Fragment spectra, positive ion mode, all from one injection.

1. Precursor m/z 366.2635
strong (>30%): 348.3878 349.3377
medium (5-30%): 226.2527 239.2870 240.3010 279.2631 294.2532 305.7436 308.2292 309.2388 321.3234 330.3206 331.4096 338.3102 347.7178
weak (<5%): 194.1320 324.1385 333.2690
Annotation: Tentative composition C21H36NO4+. Some main peaks are unassigned, so the spectrum may be mixed. RT = 76.1 min

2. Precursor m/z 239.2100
strong (>30%): 125.0960 [C8H13O+] 139.1116 [C9H15O+] 182.1538 [C11H20NO+] 196.1695 [C12H22NO+] 222.1850 [C14H24NO+] 239.2115 [C14H27N2O+ (precursor)]
medium (5-30%): 98.0965 [C6H12N+] 116.9679 117.9714 124.1121 [C8H14N+] 126.1276 [C8H16N+] 127.1309 138.1276 [C9H16N+] 164.1433 [C11H18N+] 165.1275 [C11H17O+] 178.1590 [C12H20N+] 197.0410 221.2011 [C14H25N2+]
Annotation: C14H27N2O+; most likely C14H26N2O as [M+H]+. No structure assigned. RT = 74.5 min

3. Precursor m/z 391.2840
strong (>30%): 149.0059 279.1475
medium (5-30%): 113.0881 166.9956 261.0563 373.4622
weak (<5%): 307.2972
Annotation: Tentative composition C24H39O4+. A better scan would help confirm this. Some main peaks are unassigned, so the spectrum may be mixed. RT = 75.4 min

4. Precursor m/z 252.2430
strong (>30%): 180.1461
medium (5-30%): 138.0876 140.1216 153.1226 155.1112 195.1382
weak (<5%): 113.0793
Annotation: Ion formula C15H30N3+; adduct and structure open. A better scan would help confirm this. Some main peaks are unassigned, so the spectrum may be mixed. RT = 75.6 min

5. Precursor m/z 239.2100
strong (>30%): 182.1539 [C11H20NO+] 239.2117 [C14H27N2O+ (precursor)]
medium (5-30%): 98.0965 [C6H12N+] 116.9681 124.1121 [C8H14N+] 125.0961 [C8H13O+] 126.1277 [C8H16N+] 127.1310 138.1277 [C9H16N+] 139.1117 [C9H15O+] 164.1434 [C11H18N+] 178.1591 [C12H20N+] 196.1696 [C12H22NO+] 197.0408 221.2013 [C14H25N2+] 222.1852 [C14H24NO+]
weak (<5%): 117.9713 139.1229 [C8H15N2+]
Annotation: C14H27N2O+; most likely C14H26N2O as [M+H]+. No structure assigned. RT = 76.5 min

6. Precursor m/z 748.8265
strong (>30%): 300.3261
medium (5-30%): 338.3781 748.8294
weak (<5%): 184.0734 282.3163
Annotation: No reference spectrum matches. Tentative formulas, best first: C51H106NO+, score 0.89. If C51H106NO+: fragments: 338.3781 C23H48N+, 300.3261 C19H42NO+. RT = 76.5 min

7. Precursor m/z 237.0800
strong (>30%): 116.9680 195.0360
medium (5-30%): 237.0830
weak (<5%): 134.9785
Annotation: Probably not a sample metabolite as such: calcium adduct ion, CaC8H21O3S+. RT = 74.7 min

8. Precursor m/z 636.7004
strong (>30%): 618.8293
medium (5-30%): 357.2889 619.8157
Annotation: Tentative composition C43H90NO+. RT = 74.9 min

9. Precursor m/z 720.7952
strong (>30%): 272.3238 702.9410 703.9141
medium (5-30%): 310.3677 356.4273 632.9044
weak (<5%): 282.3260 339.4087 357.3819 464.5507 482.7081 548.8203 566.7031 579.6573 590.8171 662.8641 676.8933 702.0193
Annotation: Tentative composition C49H102NO+. A better scan would help confirm this. RT = 75.9 min

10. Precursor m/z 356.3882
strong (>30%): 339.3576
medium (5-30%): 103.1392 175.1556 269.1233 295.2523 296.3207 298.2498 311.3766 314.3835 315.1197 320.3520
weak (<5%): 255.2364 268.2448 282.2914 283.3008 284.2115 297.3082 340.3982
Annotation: Tentative composition C23H50NO+. RT = 75.0 min

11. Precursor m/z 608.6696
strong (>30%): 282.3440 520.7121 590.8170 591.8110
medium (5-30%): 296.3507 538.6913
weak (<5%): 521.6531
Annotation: Likely inorganic or metal-containing ion. A better scan would help confirm this. RT = 74.7 min

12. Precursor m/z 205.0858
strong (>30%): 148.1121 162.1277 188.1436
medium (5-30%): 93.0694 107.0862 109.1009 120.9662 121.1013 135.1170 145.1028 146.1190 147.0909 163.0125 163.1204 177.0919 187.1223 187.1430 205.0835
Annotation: Tentative composition C12H13O3+. The call may need more than this one scan. RT = 75.7 min

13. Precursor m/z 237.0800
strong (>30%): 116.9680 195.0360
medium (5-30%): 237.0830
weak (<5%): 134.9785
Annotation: Probably not a sample metabolite as such: calcium adduct ion, CaC8H21O3S+. RT = 75.7 min

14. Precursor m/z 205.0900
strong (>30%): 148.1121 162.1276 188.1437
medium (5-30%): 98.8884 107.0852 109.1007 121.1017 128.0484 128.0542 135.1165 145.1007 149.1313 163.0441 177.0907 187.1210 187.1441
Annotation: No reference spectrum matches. No confident formula. Small ions: 145.1007 C11H13+, 109.1007 C8H13+. RT = 74.6 min

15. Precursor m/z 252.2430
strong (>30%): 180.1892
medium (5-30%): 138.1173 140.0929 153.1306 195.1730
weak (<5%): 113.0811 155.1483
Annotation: Ion formula C15H30N3+; adduct and structure open. A better scan would help confirm this. Some main peaks are unassigned, so the spectrum may be mixed. RT = 74.6 min

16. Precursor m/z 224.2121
strong (>30%): 164.1435 [C11H18N+] 167.1542 [C10H19N2+] 182.1539
medium (5-30%): 98.0965 [C6H12N+] 100.1123 [C6H14N+] 110.0968 [C7H12N+] 122.0964 [C8H12N+] 124.1121 [C8H14N+] 125.1076 [C7H13N2+] 138.1281 [C9H16N+] 152.1435 [C10H18N+] 153.1390 [C9H17N2+] 164.1069 181.1701 [C11H21N2+] 207.1858 [C13H23N2+]
weak (<5%): 112.1124 [C7H14N+] 141.1389 [C8H17N2+] 206.1175
Annotation: C13H26N3+; most likely C13H25N3 as [M+H]+. No structure assigned. RT = 76.6 min.
Ranked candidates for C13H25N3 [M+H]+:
CC(C)C1N2CC3(C)CN1CC(C)(C2)C3N: 0.11
something else: 0.89

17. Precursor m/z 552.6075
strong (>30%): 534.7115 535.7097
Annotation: Tentative composition C37H78NO+. A better scan would help confirm this. RT = 75.9 min

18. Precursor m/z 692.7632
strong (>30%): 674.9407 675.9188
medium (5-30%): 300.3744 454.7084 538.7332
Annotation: Likely inorganic or metal-containing ion. A better scan would help confirm this. RT = 75.4 min

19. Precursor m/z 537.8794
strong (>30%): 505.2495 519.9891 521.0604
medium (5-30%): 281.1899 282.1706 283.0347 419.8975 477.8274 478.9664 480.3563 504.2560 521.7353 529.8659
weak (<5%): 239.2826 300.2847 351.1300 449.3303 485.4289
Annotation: Likely inorganic or metal-containing ion. A better scan would help confirm this. RT = 75.9 min

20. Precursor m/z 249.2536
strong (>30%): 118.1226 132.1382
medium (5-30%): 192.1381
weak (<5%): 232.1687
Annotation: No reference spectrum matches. No confident formula. Small ions: 132.1382 C7H18NO+, 118.1226 C6H16NO+. RT = 76.3 min

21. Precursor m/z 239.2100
strong (>30%): 182.1539 [C11H20NO+] 239.2117 [C14H27N2O+ (precursor)]
medium (5-30%): 98.0965 [C6H12N+] 116.9680 124.1121 [C8H14N+] 125.0961 [C8H13O+] 126.1277 [C8H16N+] 138.1277 [C9H16N+] 139.1117 [C9H15O+] 164.1435 [C11H18N+] 196.1695 [C12H22NO+] 197.0409 221.2013 [C14H25N2+] 222.1852 [C14H24NO+]
weak (<5%): 127.1310 139.1230 [C8H15N2+] 140.1263 178.1589 [C12H20N+]
Annotation: C14H27N2O+; most likely C14H26N2O as [M+H]+. No structure assigned. RT = 75.5 min

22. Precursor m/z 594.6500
strong (>30%): 538.5917 [C36H76NO+] 594.6533 [C40H84NO+ (precursor)]
medium (5-30%): 282.3156 [C19H40N+] 520.5817 [C36H74N+]
weak (<5%): 254.2837 310.3466 338.3779 548.6133 [C38H78N+] 576.6457
Annotation: Tentative composition C40H84NO+. Class: Organonitrogen compounds. RT = 74.4 min.
Ranked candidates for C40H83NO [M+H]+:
CCCCCCCCCCCCCCCCCC[N+]([O-])(CCCCCCCCCCCCCCCCCC)C(C)(C)C (in silico): 0.05
N-butyl-N-octadecyloctadecan-1-amine oxide, CCCCCCCCCCCCCCCCCC[N+]([O-])(CCCC)CCCCCCCCCCCCCCCCCC: 0.05
something else: 0.90

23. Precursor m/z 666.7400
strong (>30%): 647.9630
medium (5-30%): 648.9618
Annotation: Likely inorganic or metal-containing ion. A better scan would help confirm this. RT = 74.6 min

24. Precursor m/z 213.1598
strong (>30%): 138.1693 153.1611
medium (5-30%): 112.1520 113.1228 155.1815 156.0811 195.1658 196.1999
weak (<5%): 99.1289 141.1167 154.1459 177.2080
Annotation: Ion formula C11H21N2O2+; adduct and structure open. A better scan would help confirm this. Some main peaks are unassigned, so the spectrum may be mixed. RT = 76.6 min

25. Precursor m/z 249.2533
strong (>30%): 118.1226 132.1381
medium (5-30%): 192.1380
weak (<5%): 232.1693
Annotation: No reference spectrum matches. No confident formula. Small ions: 132.1381 C7H18NO+, 118.1226 C6H16NO+. RT = 75.2 min

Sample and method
Sample origin: Homo sapiens
Mass spectrometer: LTQ Orbitrap Velos
Run details: time: 0 h; method: lipidomics LC-MS/MS positive mode, HSS T3 column, LTQ Orbitrap Velos; material: primary human airway epithelial cells; treatment: mock infection
Study: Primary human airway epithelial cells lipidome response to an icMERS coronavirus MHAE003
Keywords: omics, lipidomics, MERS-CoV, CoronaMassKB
